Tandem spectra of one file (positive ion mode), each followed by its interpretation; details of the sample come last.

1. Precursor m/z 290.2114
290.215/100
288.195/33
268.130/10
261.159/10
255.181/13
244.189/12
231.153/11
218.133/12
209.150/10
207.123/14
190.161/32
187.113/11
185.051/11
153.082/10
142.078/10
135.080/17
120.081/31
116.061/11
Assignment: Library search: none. Formula: undetermined. Low-mass fragments fit 120.081 C8H10N+. Commonly read as 120.081 (phenylalanine immonium), though other structures fit. RT 3.6 min.

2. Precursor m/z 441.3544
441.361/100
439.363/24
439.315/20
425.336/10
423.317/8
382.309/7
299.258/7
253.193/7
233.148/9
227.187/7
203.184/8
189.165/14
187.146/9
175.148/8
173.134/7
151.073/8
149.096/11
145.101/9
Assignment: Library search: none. Formula: undetermined. Low-mass fragments fit 173.134 C13H17+, 145.101 C11H13+. RT 7.4 min.

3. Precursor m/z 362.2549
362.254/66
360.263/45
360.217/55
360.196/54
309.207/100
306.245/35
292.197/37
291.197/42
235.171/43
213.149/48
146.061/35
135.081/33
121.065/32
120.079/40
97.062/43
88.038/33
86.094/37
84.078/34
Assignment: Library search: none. Formula: undetermined. Low-mass fragments fit 88.038 C3H6NO2+. RT 3.6 min.

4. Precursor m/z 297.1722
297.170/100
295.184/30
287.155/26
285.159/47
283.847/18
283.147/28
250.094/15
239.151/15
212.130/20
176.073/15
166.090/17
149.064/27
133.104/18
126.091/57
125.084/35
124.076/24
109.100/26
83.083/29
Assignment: Tentative composition C16H25O5+. A better scan would help confirm this. Some main peaks are unassigned, so the spectrum may be mixed. RT 4.0 min.

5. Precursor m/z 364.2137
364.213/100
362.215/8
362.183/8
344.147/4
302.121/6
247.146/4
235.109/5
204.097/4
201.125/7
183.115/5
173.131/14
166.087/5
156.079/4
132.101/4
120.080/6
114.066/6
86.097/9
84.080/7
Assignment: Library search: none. Formula: undetermined. Low-mass fragments fit 86.097 C5H12N+, 84.080 C5H10N+. Commonly read as 86.097 (leucine or isoleucine immonium), 84.080 (lysine or pipecolate immonium), though other structures fit. RT 2.8 min.

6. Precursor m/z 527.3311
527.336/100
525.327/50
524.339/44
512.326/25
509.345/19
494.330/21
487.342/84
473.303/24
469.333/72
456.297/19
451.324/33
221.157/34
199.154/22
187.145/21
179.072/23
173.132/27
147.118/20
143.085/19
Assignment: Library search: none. Formula: undetermined. Low-mass fragments fit 147.118 C11H15+, 143.085 C11H11+. RT 4.9 min.

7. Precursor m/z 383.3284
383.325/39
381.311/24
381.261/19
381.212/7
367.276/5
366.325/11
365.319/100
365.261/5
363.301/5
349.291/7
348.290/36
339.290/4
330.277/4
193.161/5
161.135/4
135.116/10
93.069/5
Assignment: C22H43N2O3+; most likely C22H42N2O3 as [M+H]+. No structure assigned. A better scan would help confirm this. Estimated probability 0.89. RT 5.2 min.
Peak formulas, by exact mass: 383.325 precursor; 365.319 C22H41N2O2+ (loss of H2O); 348.290 C22H38NO2+ (loss of H2O + NH3); 339.290 C21H39O3+ (loss of CH4N2); 330.277 C22H36NO+ (loss of 2 H2O + NH3); 135.116 C10H15+; 93.069 C7H9+

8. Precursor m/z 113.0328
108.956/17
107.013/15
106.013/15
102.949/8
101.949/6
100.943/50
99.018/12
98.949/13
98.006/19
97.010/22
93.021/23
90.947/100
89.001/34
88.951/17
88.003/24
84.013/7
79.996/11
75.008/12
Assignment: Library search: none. Formula: undetermined. Low-mass fragments fit 99.018 C3H3N2O2+. RT 15.0 min.

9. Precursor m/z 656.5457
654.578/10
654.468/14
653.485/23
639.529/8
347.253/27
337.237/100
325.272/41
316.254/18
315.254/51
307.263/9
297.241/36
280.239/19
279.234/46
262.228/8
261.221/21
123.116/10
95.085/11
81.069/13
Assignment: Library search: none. Formula: undetermined. Low-mass fragments fit 95.085 C7H11+. RT 10.8 min.

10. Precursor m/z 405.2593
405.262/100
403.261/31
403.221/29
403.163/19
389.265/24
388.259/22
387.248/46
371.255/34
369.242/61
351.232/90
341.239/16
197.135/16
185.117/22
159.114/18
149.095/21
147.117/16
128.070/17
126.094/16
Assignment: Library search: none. Formula: undetermined. Losses from the precursor: H2O to 387.248. Low-mass fragments fit 147.117 C11H15+. RT 4.0 min.

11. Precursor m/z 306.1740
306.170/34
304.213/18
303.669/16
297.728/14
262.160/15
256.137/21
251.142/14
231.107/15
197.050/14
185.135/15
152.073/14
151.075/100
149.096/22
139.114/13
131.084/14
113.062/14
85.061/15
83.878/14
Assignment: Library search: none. Candidate ion formulas, none certain: C14H28NO4S+ 0.20. RT 6.0 min.

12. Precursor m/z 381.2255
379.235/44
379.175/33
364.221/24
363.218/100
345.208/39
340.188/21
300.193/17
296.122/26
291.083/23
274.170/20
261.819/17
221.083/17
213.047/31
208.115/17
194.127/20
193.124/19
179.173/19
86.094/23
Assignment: Tentative composition C21H33O6+. A better scan would help confirm this. Some main peaks are unassigned, so the spectrum may be mixed. RT 3.8 min.

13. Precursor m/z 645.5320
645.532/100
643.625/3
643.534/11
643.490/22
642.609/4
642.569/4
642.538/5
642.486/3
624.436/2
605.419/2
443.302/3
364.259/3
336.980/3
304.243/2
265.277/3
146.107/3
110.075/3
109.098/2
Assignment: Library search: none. Formula: undetermined. RT 12.7 min.

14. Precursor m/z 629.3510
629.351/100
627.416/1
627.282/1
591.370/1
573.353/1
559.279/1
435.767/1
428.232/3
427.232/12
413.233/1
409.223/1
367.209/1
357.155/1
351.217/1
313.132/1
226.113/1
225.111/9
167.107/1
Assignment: Tentative composition C30H54NaO12+. Estimated probability 0.76. RT 6.7 min.
Peak formulas, by exact mass: 629.351 precursor; 409.223 C20H34NaO7+; 167.107 C10H15O2+

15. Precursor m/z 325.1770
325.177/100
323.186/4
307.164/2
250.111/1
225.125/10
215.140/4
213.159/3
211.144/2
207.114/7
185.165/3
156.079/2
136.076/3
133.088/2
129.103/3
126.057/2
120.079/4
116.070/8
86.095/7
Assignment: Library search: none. Candidate ion formulas, none certain: C16H25N2O5+ 0.72. The first would be C16H24N2O5 as [M+H]+. Under C16H25N2O5+: fragments: 307.164 C16H23N2O4+, 225.125 C11H17N2O3+, 215.140 C10H19N2O3+, 213.159 C11H21N2O2+, 211.144 C11H19N2O2+, 207.114 C11H15N2O2+, 185.165 C10H21N2O+, 136.076 C8H10NO+, 129.103 C6H13N2O+, 116.070 C5H10NO2+, 86.095 C5H12N+. RT 2.2 min.

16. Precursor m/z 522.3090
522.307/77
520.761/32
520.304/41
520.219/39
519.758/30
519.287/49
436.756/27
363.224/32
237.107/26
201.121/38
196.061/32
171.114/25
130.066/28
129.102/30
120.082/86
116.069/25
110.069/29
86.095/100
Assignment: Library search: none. Formula: undetermined. Low-mass fragments fit 130.066 C9H8N+, 120.082 C8H10N+, 116.069 C5H10NO2+, 86.095 C5H12N+. Commonly read as 130.066 (indole methylene), 120.082 (phenylalanine immonium), 86.095 (leucine or isoleucine immonium), though other structures fit. RT 3.3 min.

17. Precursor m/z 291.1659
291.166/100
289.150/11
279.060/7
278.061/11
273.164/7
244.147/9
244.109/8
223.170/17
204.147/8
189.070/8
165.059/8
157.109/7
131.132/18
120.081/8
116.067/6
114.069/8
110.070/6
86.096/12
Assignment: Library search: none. Formula: undetermined. Low-mass fragments fit 120.081 C8H10N+, 86.096 C5H12N+. Commonly read as 120.081 (phenylalanine immonium), 86.096 (leucine or isoleucine immonium), though other structures fit. RT 2.5 min.

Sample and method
Species: Mus musculus
Acquired on: maXis
Preparation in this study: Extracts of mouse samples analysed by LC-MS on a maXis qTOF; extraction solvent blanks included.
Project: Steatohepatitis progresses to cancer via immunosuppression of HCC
